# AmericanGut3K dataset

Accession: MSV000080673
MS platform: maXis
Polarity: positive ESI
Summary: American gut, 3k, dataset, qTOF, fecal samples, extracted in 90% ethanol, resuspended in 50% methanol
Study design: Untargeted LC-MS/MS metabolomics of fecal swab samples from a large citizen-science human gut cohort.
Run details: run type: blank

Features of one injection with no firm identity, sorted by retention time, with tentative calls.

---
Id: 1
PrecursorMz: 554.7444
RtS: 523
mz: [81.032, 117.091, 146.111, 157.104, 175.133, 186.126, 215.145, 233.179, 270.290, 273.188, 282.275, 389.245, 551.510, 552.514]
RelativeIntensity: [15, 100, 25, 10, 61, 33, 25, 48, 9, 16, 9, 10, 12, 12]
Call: Low-mass fragments fit 117.091 C6H13O2+.

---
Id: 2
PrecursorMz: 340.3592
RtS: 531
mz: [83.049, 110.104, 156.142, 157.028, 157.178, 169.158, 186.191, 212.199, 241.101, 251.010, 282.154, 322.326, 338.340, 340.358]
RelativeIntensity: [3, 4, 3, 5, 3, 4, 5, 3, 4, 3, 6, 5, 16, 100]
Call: Ion formula probably C22H46NO+. A better scan would help confirm this.

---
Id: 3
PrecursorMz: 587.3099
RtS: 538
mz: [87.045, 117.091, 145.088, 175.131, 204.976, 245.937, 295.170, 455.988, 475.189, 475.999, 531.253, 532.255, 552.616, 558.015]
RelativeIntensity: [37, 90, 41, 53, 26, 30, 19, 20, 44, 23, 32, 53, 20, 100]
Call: Low-mass fragments fit 117.091 C6H13O2+, 87.045 C4H7O2+.

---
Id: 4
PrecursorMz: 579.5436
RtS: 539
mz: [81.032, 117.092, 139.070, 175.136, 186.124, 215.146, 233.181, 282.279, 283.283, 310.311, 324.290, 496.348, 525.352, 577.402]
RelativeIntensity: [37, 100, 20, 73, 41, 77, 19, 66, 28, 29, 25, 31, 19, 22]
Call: Ion formula probably C36H71N2O3+. A better scan would help confirm this. Some main peaks are unassigned, so the spectrum may be mixed.

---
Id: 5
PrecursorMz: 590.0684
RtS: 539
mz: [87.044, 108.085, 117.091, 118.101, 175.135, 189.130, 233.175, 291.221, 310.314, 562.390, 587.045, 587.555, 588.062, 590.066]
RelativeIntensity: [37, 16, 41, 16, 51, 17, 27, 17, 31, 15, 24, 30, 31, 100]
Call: Likely inorganic or metal-containing ion. A better scan would help confirm this.

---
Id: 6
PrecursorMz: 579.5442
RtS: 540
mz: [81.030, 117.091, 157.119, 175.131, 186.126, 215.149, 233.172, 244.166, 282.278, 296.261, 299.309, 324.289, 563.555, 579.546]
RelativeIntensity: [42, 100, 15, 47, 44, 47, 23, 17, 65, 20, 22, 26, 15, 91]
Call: Ion formula probably C36H71N2O3+. A better scan would help confirm this.

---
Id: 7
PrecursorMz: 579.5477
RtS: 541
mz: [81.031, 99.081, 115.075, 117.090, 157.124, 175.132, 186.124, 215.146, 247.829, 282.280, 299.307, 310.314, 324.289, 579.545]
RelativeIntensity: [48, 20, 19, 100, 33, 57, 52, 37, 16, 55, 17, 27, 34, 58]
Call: Tentative formulas, best first: C36H71N2O3+ (48% of fragment height).

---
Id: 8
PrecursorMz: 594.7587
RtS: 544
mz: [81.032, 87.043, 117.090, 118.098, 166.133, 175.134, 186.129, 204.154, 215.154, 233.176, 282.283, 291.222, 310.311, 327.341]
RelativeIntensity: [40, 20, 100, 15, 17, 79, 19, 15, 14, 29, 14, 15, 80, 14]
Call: Low-mass fragments fit 166.133 C9H16N3+, 87.043 C4H7O2+.

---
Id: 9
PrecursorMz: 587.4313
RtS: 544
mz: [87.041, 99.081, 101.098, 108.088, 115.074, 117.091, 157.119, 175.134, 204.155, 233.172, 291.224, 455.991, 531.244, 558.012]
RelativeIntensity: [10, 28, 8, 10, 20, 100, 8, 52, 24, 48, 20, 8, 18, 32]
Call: Ion formula probably C36H59O6+. A better scan would help confirm this.

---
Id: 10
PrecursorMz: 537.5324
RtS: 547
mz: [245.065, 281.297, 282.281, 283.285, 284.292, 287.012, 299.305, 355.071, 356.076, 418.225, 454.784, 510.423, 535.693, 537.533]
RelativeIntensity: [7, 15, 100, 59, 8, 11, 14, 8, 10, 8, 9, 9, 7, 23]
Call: Ion formula probably C34H69N2O2+. A better scan would help confirm this.

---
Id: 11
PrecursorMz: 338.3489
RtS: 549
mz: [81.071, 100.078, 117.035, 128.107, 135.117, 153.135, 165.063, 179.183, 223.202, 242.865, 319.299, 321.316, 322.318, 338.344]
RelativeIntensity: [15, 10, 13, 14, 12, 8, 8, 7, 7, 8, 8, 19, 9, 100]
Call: Low-mass fragments fit 135.117 C10H15+.

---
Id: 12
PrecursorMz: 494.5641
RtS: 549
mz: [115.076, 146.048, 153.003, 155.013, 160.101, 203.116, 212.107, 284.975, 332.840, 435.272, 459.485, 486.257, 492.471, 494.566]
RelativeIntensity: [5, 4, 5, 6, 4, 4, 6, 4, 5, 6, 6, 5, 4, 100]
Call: Ion formula probably C34H72N+. A better scan would help confirm this.

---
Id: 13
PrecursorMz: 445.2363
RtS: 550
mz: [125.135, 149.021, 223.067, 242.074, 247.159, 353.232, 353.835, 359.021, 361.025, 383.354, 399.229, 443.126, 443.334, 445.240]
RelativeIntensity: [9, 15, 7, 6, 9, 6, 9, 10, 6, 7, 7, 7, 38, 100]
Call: Neutral losses: CH2O2 to 399.229.

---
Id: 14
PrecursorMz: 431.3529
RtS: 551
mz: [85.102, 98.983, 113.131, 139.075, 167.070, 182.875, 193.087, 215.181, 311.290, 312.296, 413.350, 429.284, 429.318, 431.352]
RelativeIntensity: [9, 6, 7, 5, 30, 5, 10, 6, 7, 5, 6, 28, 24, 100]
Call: Ion formula probably C28H47O3+. A better scan would help confirm this.

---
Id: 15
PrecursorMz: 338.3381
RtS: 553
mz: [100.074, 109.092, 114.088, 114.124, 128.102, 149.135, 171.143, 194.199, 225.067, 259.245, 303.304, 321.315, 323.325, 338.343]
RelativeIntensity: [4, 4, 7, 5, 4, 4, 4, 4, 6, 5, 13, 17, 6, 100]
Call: Unassigned.

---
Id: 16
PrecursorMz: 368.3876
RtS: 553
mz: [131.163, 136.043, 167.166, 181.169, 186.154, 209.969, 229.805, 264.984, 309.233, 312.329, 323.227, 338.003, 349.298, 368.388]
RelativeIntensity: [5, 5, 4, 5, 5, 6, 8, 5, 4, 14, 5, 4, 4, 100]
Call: Ion formula probably C24H50NO+. A better scan would help confirm this.

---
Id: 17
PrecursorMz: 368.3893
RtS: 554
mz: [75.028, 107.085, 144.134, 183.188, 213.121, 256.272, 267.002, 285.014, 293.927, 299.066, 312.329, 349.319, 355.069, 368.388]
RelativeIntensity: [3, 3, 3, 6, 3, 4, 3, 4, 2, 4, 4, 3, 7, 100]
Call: Ion formula probably C24H50NO+. A better scan would help confirm this.

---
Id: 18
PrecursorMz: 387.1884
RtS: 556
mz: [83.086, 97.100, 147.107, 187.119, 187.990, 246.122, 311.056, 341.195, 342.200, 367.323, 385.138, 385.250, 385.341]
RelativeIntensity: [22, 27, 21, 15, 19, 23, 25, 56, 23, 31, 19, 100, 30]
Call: Low-mass fragments fit 97.100 C7H13+, 83.086 C6H11+.

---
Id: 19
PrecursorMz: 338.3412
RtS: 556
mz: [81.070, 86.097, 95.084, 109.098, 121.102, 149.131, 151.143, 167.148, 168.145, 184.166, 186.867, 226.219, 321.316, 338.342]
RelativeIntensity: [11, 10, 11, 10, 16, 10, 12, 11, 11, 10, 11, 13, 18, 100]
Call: Ion C22H44NO+, likely [M+H]+ of C22H43NO; structure open.

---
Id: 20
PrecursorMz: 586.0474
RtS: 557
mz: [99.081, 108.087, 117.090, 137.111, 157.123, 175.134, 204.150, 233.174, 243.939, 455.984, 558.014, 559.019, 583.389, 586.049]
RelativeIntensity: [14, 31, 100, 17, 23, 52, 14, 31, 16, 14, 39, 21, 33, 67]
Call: Neutral losses: C2H4 to 558.014. Low-mass fragments fit 99.081 C6H11O+.

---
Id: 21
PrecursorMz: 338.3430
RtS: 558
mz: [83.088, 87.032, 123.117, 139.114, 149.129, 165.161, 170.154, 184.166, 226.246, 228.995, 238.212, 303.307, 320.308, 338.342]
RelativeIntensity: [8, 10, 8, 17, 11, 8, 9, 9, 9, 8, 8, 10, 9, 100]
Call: Ion formula probably C22H44NO+. A better scan would help confirm this.

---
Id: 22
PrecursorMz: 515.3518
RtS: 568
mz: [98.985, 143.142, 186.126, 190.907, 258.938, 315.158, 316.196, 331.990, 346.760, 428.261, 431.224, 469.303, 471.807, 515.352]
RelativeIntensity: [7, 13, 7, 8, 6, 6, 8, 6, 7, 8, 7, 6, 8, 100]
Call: Ion formula probably C28H52O6P+. A better scan would help confirm this.

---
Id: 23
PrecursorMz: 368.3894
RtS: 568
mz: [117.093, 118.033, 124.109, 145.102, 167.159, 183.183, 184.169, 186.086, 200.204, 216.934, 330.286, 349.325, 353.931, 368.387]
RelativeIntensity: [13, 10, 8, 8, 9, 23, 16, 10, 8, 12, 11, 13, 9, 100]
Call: Ion formula probably C24H50NO+. A better scan would help confirm this.

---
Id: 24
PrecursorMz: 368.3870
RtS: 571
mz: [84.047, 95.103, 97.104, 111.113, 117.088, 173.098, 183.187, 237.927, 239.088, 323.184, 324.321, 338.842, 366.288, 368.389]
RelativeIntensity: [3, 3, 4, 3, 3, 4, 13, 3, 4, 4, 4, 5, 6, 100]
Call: Ion formula probably C24H50NO+. A better scan would help confirm this.

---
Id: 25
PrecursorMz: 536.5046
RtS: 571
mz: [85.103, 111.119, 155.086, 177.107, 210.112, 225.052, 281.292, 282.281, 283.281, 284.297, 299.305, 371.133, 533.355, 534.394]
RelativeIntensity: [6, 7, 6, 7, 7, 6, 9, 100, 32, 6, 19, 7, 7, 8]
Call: The ion is C34H66NO3+. A better scan would help confirm this.

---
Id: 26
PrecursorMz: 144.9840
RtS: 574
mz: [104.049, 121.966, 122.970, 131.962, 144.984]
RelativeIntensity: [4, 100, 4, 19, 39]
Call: Ion formula probably C5H2N2NaS+. A better scan would help confirm this. Some main peaks are unassigned, so the spectrum may be mixed.

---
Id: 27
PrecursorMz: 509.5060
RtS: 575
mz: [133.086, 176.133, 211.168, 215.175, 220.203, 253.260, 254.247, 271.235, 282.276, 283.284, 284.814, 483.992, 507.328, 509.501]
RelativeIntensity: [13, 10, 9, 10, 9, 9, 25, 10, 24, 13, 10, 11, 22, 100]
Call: Ion formula probably C32H65N2O2+. A better scan would help confirm this.

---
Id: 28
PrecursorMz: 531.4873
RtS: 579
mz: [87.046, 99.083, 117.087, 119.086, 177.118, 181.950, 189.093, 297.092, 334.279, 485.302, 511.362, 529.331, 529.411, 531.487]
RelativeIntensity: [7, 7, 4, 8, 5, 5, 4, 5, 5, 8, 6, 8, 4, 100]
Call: Ion formula probably C32H64N2NaO2+. This ion alone may not settle the call.

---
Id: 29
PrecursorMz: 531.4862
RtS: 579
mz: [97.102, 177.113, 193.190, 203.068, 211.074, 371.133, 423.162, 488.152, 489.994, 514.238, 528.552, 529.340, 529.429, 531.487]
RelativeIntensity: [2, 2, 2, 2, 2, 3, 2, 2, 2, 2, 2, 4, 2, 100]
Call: Ion formula probably C32H64N2NaO2+. This ion alone may not settle the call.
